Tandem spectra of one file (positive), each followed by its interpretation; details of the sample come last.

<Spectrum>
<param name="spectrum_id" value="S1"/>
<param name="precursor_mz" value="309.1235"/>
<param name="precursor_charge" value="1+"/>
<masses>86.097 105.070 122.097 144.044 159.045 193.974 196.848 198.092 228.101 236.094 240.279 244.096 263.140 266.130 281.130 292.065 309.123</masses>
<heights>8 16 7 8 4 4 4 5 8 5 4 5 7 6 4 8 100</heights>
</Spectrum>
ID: Likely formula C18H16N2O3 ([M+H]+, ion C18H17N2O3+). Estimated probability 0.72. Retention 9.4 min.
Peak formulas, by exact mass: 105.070 C8H9+ | 122.097 C8H12N+ (loss of C10H5NO3) | 144.044 C9H6NO+ (loss of C9H11NO2) | 159.045 C10H7O2+ (loss of C8H10N2O) | 198.092 C13H12NO+ (loss of C5H5NO2) | 228.101 C14H14NO2+ (loss of C4H3NO) | 236.094 C15H12N2O+• | 244.096 C14H14NO3+ (loss of C4H3N) | 281.130 C17H17N2O2+ (loss of CO) | 309.123 precursor
Possible structures for C18H16N2O3 [M+H]+ (probability): CC(NC(=O)C(C#N)=Cc1ccc(O)c(O)c1)c1ccccc1, p=27% | CC(NC(=O)c1c(O)c2ccccc2[nH]c1=O)c1ccccc1, p=4% | other, p=69%

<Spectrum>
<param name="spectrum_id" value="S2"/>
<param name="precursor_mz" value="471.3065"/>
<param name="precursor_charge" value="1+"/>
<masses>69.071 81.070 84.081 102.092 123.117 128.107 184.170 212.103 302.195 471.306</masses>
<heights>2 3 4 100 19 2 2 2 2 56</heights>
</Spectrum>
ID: Best ion formula, uncertain: C24H43N2O7+. Estimated probability 0.80. Retention 9.4 min.
Peak formulas, by exact mass: 102.092 C5H12NO+ | 123.117 C9H15+ | 471.306 precursor

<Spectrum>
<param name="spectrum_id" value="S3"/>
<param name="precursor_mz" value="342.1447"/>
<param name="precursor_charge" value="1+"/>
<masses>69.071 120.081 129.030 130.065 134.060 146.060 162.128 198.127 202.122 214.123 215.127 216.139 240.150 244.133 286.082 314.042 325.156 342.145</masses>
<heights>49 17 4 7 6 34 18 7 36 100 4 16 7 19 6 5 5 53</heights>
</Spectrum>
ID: Best ion formula, uncertain: C18H20N3O4+. Estimated probability 0.58. Retention 9.4 min.
Peak formulas, by exact mass: 69.071 C5H9+ | 120.081 C8H10N+ | 129.030 C4H5N2O3+ | 130.065 C9H8N+ | 134.060 C8H8NO+ | 146.060 C9H8NO+ (loss of C9H12N2O3) | 162.128 C11H16N+ (loss of C7H4N2O4) | 198.127 C14H16N+ (loss of C4H4N2O4) | 202.122 C13H16NO+ (loss of C5H4N2O3) | 214.123 C14H16NO+ (loss of C4H4N2O3) | 216.139 C14H18NO+ (loss of C4H2N2O3) | 240.150 C15H18N3+ (loss of C3H2O4) | 244.133 C15H18NO2+ (loss of C3H2N2O2) | 286.082 C14H12N3O4+ (loss of C4H8) | 342.145 precursor

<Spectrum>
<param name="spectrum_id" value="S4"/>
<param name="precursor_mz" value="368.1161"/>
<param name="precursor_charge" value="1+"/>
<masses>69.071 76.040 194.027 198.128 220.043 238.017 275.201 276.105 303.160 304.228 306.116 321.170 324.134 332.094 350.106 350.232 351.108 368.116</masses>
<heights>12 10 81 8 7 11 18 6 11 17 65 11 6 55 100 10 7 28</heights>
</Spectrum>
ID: Neutral losses: H2O to 350.106, 2 H2O to 332.094. Formula candidates: C17H22NO6S+, score 0.83. If right, neutral C17H21NO6S, [M+H]+. Under C17H22NO6S+: assigned ions: 350.106 C17H20NO5S+, 332.094 C17H18NO4S+, 306.116 C16H20NO3S+, 276.105 C15H18NO2S+, 238.017 C10H8NO4S+, 220.043 C11H10NO2S+, 198.128 C14H16N+, 194.027 C9H8NO2S+, 76.040 C2H6NO2+, 69.071 C5H9+. Retention 9.4 min.

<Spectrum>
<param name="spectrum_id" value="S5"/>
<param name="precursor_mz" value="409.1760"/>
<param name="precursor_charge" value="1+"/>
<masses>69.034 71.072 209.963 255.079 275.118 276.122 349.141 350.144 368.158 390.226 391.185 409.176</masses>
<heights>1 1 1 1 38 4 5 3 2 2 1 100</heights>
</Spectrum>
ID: Best ion formula, uncertain: C23H25N2O5+. Estimated probability 0.68. Retention 9.4 min.
Peak formulas, by exact mass: 275.118 C18H15N2O+ (loss of C5H10O4) | 409.176 precursor

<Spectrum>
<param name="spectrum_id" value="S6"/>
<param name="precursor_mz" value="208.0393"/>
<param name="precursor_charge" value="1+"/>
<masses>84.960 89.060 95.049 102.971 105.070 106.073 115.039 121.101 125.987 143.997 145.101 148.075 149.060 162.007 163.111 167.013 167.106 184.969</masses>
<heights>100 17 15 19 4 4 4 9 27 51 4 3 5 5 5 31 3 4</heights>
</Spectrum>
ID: Reads as inorganic or metal-containing ion. Estimated probability 0.80. Retention 9.4 min.

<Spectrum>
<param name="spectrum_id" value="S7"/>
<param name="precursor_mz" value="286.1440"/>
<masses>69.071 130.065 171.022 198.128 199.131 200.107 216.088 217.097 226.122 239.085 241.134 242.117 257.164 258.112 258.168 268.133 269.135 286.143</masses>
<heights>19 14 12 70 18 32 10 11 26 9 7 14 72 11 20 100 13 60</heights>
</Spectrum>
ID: Likely formula C17H19NO3 ([M+H]+, ion C17H20NO3+). Estimated probability 0.82. Retention 9.4 min.
Peak formulas, by exact mass: 69.071 C5H9+ | 130.065 C9H8N+ (loss of C8H12O3) | 198.128 C14H16N+ (loss of C3H4O3) | 200.107 C13H14NO+ (loss of C4H6O2) | 226.122 C15H16NO+ (loss of C2H4O2) | 242.117 C15H16NO2+ (loss of C2H4O) | 258.112 C15H16NO3+ (loss of C2H4) | 268.133 C17H18NO2+ (loss of H2O) | 286.143 precursor

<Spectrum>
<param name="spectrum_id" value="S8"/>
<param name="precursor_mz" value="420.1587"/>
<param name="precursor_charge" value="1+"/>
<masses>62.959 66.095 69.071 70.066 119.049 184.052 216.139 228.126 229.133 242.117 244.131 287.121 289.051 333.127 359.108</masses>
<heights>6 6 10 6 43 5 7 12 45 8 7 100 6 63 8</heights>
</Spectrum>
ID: Formula candidates: C20H26N3O5S+, score 0.65. If right, neutral C20H25N3O5S, [M+H]+. Under C20H26N3O5S+: fragment formulas: 359.108 C18H19N2O4S+, 333.127 C17H21N2O3S+, 287.121 C16H19N2OS+, 229.133 C14H17N2O+, 216.139 C14H18NO+, 119.049 C8H7O+, 70.066 C4H8N+, 69.071 C5H9+. Retention 9.4 min.

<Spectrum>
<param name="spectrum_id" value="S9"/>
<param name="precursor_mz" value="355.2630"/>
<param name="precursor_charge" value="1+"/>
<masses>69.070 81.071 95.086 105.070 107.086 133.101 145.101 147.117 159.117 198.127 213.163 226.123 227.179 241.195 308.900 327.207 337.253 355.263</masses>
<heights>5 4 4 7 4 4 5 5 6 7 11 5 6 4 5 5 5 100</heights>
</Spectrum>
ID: Likely formula C24H38O4 ([M+H-2H2O]+, ion C24H35O2+). Estimated probability 0.85. Retention 9.4 min.
Peak formulas, by exact mass: 69.070 C5H9+ | 81.071 C6H9+ | 95.086 C7H11+ | 105.070 C8H9+ | 107.086 C8H11+ | 133.101 C10H13+ | 145.101 C11H13+ | 147.117 C11H15+ | 159.117 C12H15+ (loss of C12H20O2) | 213.163 C16H21+ (loss of C8H14O2) | 227.179 C17H23+ (loss of C7H12O2) | 241.195 C18H25+ (loss of C6H10O2) | 337.253 C24H33O+ (loss of H2O) | 355.263 precursor
Possible structures for C24H38O4 [M+H-2H2O]+ (probability): Apocholic acid, CC(CCC(=O)O)C1CCC2=C3CCC4CC(O)CCC4(C)C3CC(O)C21C, p=30% | CC(CCC(=O)O)C1CCC2C3C(O)CC4CCC=CC4(C)C3CC(O)C12C, p=13% | 7alpha-hydroxy-3-oxo-5beta-cholan-24-oate, CC(CCC(=O)O)C1CCC2C3C(O)CC4CC(=O)CCC4(C)C3CCC12C, p=5% | other, p=52%

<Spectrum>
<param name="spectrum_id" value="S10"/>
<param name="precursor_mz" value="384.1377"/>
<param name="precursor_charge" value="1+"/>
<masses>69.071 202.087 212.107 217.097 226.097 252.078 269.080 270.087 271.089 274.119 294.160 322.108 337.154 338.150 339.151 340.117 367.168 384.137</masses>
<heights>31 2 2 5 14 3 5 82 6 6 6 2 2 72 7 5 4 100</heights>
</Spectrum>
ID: Formula candidates: C20H22N3O3S+, score 0.82. If right, neutral C20H21N3O3S, [M+H]+. Under C20H22N3O3S+: fragments: 338.150 C19H20N3O3+, 294.160 C18H20N3O+, 274.119 C14H16N3O3+, 270.087 C14H12N3O3+, 226.097 C13H12N3O+, 217.097 C12H13N2O2+, 69.071 C5H9+. Retention 9.4 min.

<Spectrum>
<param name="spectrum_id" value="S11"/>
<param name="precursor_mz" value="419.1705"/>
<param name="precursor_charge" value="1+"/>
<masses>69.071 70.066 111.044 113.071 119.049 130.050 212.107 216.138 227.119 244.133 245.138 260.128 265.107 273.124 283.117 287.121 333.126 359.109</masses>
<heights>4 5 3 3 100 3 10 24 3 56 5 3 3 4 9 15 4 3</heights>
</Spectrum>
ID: Best ion formula, uncertain: C22H27O8+. This ion alone may not settle the call. Retention 9.4 min.

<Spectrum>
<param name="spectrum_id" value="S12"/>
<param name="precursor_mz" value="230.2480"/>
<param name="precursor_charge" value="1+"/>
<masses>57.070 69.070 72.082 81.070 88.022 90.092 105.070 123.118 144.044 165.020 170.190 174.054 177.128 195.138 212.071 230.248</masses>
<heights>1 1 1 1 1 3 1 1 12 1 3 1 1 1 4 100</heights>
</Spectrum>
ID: Best ion formula, uncertain: C14H32NO+. Retention 9.4 min.

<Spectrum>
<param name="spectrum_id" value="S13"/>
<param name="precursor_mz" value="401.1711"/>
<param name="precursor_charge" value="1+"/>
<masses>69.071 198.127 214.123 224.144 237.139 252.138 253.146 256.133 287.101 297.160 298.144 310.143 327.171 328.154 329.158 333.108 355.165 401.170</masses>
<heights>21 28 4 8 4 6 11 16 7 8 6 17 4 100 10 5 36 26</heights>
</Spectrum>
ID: Best ion formula, uncertain: C21H25N2O6+. Estimated probability 0.82. Retention 9.4 min.
Peak formulas, by exact mass: 69.071 C5H9+ | 198.127 C14H16N+ | 214.123 C14H16NO+ (loss of C7H9NO5) | 224.144 C16H18N+ (loss of C5H7NO6) | 252.138 C17H18NO+ (loss of C4H7NO5) | 253.146 C17H19NO+• | 256.133 C16H18NO2+ (loss of C5H7NO4) | 287.101 C15H15N2O4+ (loss of C6H10O2) | 297.160 C18H21N2O2+ (loss of C3H4O4) | 298.144 C18H20NO3+ (loss of C3H5NO3) | 310.143 C19H20NO3+ (loss of C2H5NO3) | 327.171 C19H23N2O3+ (loss of C2H2O3) | 328.154 C19H22NO4+ (loss of C2H3NO2) | 333.108 C16H17N2O6+ (loss of C5H8) | 355.165 C20H23N2O4+ (loss of CH2O2) | 401.170 precursor

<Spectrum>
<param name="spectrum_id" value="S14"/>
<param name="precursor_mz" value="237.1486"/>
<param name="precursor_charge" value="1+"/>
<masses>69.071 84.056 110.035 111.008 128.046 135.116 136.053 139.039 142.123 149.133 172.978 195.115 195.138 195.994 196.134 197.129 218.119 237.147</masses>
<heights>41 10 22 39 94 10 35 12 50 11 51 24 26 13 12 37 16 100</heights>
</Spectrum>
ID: Neutral losses: C2H2O to 195.138. Low-mass fragments fit 149.133 C11H17+, 135.116 C10H15+, 111.008 C5H3O3+, 69.071 C5H9+. Retention 9.4 min.

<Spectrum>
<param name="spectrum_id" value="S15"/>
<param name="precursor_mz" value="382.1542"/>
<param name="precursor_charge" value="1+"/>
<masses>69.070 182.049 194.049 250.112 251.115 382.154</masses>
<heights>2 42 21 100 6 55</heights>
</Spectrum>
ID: [M+H]+ of C16H23N5O4S, probably CSc1nc(NCC=C(C)C)c2ncn(C3OC(CO)C(O)C3O)c2n1. Estimated probability 0.75. Retention 9.4 min.
Peak formulas, by exact mass: 182.049 C6H8N5S+ | 194.049 C7H8N5S+ (loss of C9H16O4) | 250.112 C11H16N5S+ (piece *n1cnc2c(NCC=C(C)C)nc(SC)nc21) | 382.154 precursor
Possible structures for C16H23N5O4S [M+H]+ (probability): CSc1nc(NCC=C(C)C)c2ncn(C3OC(CO)C(O)C3O)c2n1, p=75% | other, p=25%

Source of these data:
The study covers: Maribacter ulvicola strain DSM 15366, Algoriphagus sp. PR1, Zobellia uliginosa, Labrenzia sp. 011
Run details: medium: marine broth; extract: SPE with methanol steps (20, 50, 100%)
Dataset: SPE extracts of four marine bacteria cultured in marine broth
MassIVE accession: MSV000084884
